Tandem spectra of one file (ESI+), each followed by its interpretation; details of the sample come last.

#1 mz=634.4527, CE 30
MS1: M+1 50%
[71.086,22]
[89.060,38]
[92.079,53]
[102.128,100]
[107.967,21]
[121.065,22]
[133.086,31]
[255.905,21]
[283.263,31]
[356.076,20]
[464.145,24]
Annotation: Tentative composition C33H64NO10+. Elutes at 613 s.
Fragment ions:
- 71.086 C5H11+
- 89.060 C4H9O2+
- 121.065 C8H9O+
- 133.086 C6H13O3+
- 283.263 C18H35O2+

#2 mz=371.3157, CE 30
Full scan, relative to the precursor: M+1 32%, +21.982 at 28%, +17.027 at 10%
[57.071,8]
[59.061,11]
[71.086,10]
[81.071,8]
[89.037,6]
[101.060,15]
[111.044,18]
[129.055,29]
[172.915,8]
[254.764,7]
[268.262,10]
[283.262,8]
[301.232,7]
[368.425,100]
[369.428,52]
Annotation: Ion formula C22H43O4+; adduct and structure open. Much of the strong signal is not assigned to this ion. Elutes at 614 s.

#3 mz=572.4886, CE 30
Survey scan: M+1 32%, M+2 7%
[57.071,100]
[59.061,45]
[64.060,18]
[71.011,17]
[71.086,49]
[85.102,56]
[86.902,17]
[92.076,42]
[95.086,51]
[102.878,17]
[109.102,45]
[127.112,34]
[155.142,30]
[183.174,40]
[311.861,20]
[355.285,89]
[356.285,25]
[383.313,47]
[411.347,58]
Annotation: Tentative composition C33H66NO6+. Elutes at 612 s.
Fragment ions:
- 57.071 C4H9+
- 71.086 C5H11+
- 85.102 C6H13+
- 95.086 C7H11+
- 109.102 C8H13+
- 127.112 C8H15O+
- 355.285 C21H39O4+

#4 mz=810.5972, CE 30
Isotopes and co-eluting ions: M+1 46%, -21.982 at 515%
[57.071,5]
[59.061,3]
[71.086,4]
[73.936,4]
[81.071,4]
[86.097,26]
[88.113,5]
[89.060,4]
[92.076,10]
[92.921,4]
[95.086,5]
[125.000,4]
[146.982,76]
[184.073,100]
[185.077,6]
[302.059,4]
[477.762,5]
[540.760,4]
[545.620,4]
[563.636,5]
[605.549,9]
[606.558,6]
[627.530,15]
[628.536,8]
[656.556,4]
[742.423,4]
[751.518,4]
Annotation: Ion formula C44H86NNaO8P+; adduct and structure open. A better scan would help confirm this. Elutes at 616 s.
Fragment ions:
- 57.071 C4H9+
- 71.086 C5H11+
- 86.097 C5H12N+
- 88.113 C5H14N+
- 95.086 C7H11+
- 146.982 C2H5NaO4P+
- 605.549 C37H74NaO4+

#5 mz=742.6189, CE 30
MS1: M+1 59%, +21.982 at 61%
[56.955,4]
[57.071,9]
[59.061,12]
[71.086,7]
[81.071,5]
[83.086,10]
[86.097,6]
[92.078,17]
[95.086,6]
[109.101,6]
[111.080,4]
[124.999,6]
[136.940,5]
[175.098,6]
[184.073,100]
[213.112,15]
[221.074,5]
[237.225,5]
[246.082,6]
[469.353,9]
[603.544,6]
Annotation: Fragments with one fitting formula: 109.101 C8H13+, 95.086 C7H11+, 86.097 C5H12N+, 83.086 C6H11+. Formula: undetermined. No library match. Elutes at 618 s.

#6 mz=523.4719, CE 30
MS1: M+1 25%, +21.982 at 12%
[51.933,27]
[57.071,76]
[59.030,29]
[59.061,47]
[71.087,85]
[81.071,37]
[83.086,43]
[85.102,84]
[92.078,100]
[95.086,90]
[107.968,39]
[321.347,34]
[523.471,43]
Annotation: Tentative composition C33H63O4+. Elutes at 620 s.
Fragment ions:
- 57.071 C4H9+
- 71.087 C5H11+
- 81.071 C6H9+
- 83.086 C6H11+
- 85.102 C6H13+
- 95.086 C7H11+
- 523.471 C33H63O4+ (precursor)

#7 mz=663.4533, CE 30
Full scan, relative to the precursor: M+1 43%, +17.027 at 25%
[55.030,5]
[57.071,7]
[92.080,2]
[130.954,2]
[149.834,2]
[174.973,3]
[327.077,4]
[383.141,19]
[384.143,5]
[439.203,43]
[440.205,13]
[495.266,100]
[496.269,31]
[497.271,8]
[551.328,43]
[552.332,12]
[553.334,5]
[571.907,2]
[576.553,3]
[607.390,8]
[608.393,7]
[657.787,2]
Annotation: [M+H]+ of C42H63O4P, probably Tris(2,4-di-tert-butylphenyl)phosphate, CC(C)(C)c1ccc(OP(=O)(Oc2ccc(C(C)(C)C)cc2C(C)(C)C)Oc2ccc(C(C)(C)C)cc2C(C)(C)C)c(C(C)(C)C)c1. Elutes at 621 s.

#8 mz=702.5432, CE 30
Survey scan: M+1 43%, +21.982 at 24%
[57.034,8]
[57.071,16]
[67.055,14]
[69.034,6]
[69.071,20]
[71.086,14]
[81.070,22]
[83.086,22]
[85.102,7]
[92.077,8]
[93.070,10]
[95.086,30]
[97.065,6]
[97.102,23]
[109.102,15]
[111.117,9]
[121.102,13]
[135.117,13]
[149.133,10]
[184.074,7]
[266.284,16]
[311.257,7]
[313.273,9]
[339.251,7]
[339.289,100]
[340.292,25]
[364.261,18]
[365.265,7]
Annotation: Ion formula C39H77NO7P+; adduct and structure open. Likely class: Glycerophospholipids. Elutes at 612 s.
Fragment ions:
- 57.034 C3H5O+
- 57.071 C4H9+
- 67.055 C5H7+
- 69.034 C4H5O+
- 69.071 C5H9+
- 71.086 C5H11+
- 81.070 C6H9+
- 83.086 C6H11+
- 85.102 C6H13+
- 93.070 C7H9+
- 95.086 C7H11+
- 97.065 C6H9O+
- 97.102 C7H13+
- 109.102 C8H13+
- 111.117 C8H15+
- 121.102 C9H13+
- 135.117 C10H15+
- 149.133 C11H17+
- 184.074 C5H15NO4P+
- 266.284 C18H36N+

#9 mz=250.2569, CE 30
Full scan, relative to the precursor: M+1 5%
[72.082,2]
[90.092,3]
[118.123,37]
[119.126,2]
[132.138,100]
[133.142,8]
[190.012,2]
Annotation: Formula: undetermined. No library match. Elutes at 621 s.

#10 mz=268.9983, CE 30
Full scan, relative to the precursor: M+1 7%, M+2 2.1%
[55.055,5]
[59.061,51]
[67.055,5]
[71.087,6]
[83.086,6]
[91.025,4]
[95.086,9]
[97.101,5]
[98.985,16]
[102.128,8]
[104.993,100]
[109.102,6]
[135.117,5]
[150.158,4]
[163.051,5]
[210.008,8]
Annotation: Reads as salt cluster ion (C6H9O6Na4+). Elutes at 621 s.

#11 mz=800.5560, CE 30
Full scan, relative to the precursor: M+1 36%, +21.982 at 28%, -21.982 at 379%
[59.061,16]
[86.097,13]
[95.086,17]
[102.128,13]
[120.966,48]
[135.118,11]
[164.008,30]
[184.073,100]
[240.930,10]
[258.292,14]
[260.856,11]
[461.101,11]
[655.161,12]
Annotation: Tentative composition C42H84KNO8P+. Another ion of the same compound would help confirm this. Elutes at 616 s.
Fragment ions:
- 86.097 C5H12N+
- 95.086 C7H11+
- 102.128 C6H16N+
- 135.118 C10H15+

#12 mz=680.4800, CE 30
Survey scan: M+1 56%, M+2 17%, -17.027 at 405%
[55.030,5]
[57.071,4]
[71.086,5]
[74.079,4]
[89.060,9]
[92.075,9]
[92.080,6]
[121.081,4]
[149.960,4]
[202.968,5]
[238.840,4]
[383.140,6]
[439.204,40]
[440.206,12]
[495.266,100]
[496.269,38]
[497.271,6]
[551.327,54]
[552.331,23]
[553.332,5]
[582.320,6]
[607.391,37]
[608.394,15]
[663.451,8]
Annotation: Tentative composition C42H67NO4P+. Elutes at 621 s.

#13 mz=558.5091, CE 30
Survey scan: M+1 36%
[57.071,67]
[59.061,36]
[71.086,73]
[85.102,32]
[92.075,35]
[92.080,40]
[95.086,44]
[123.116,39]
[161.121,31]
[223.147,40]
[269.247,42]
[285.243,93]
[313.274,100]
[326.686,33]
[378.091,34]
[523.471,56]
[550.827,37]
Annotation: Ion formula C33H68NO5+; adduct and structure open. Elutes at 619 s.

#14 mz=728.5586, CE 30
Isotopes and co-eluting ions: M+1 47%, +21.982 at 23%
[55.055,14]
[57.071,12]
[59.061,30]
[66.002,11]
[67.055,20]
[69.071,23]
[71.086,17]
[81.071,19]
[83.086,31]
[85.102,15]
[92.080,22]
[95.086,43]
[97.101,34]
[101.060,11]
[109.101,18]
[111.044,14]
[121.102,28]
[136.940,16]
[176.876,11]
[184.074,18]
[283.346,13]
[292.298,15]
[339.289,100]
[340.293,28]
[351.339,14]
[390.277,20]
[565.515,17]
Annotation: Ion formula C41H79NO7P+; adduct and structure open. Elutes at 614 s.
Fragment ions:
- 55.055 C4H7+
- 57.071 C4H9+
- 67.055 C5H7+
- 69.071 C5H9+
- 71.086 C5H11+
- 81.071 C6H9+
- 83.086 C6H11+
- 85.102 C6H13+
- 95.086 C7H11+
- 97.101 C7H13+
- 101.060 C5H9O2+
- 109.101 C8H13+
- 111.044 C6H7O2+
- 121.102 C9H13+
- 184.074 C5H15NO4P+
- 390.277 C20H41NO4P+

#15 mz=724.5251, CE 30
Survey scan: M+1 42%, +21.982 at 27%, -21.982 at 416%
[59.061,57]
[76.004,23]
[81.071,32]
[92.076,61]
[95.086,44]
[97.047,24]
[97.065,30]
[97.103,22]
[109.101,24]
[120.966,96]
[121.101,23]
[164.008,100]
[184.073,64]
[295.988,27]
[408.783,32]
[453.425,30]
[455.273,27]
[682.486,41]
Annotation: Tentative composition C39H76NNaO7P+. Elutes at 612 s.

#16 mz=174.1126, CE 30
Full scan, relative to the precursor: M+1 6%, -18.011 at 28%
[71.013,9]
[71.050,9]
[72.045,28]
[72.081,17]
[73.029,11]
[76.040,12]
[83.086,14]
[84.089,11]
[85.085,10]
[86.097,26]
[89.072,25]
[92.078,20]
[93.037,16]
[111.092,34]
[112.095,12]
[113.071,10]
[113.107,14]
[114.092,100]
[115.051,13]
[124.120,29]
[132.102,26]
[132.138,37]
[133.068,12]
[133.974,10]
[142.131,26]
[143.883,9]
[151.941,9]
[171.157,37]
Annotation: Likely formula C8H15NO3 ([M+H]+, ion C8H16NO3+). Much of the strong signal is not assigned to this ion. Elutes at 612 s.

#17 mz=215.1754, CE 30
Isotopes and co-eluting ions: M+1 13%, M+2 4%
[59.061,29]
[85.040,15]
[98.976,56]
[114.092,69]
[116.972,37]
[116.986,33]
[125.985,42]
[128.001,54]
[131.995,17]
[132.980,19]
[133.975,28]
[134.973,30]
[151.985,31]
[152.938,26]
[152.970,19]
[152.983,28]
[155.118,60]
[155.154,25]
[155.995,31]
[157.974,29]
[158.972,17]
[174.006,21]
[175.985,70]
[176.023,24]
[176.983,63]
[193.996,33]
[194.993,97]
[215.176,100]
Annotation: Tentative composition C11H23N2O2+. The call may need more than this one scan. Much of the strong signal is not assigned to this ion. Elutes at 619 s.

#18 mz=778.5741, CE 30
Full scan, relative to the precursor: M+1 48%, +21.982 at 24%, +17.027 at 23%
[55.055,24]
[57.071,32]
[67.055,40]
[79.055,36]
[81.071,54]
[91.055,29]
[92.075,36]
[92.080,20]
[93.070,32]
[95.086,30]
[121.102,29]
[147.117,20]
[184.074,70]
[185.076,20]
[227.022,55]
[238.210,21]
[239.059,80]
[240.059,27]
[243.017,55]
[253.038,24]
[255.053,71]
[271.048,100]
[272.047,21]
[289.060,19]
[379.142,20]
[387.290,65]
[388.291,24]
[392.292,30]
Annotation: Tentative composition C45H81NO7P+. Elutes at 614 s.
Fragment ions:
- 55.055 C4H7+
- 57.071 C4H9+
- 67.055 C5H7+
- 79.055 C6H7+
- 81.071 C6H9+
- 91.055 C7H7+
- 93.070 C7H9+
- 95.086 C7H11+
- 121.102 C9H13+
- 147.117 C11H15+
- 184.074 C5H15NO4P+
- 239.059 C14H9NO3+•
- 255.053 C14H9NO4+•

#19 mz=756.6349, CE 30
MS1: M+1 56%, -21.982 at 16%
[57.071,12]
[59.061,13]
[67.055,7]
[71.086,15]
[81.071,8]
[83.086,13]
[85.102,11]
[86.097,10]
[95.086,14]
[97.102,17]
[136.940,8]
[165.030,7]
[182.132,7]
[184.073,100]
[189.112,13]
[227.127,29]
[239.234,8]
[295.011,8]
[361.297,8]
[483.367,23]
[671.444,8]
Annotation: Fragments with one fitting formula: 97.102 C7H13+, 95.086 C7H11+, 86.097 C5H12N+, 85.102 C6H13+, 83.086 C6H11+, 81.071 C6H9+, 71.086 C5H11+, 57.071 C4H9+. Formula: undetermined. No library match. Elutes at 620 s.

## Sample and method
Organism or sample type: Homo sapiens
Acquired on: Thermo Q Exactive Orbitrap
Genotype: IFITM3 overexpression
Strain: K562
Material: cultured cells
This injection: chromatography: Reversed phase; ACQUITY UPLC HSS T3 (150 x 2.1mm,1.8um); group: K562 Oe-IFITM3
Dataset: IFN-inducible phospholipid levels govern endosomal antiviral immunity
Accession: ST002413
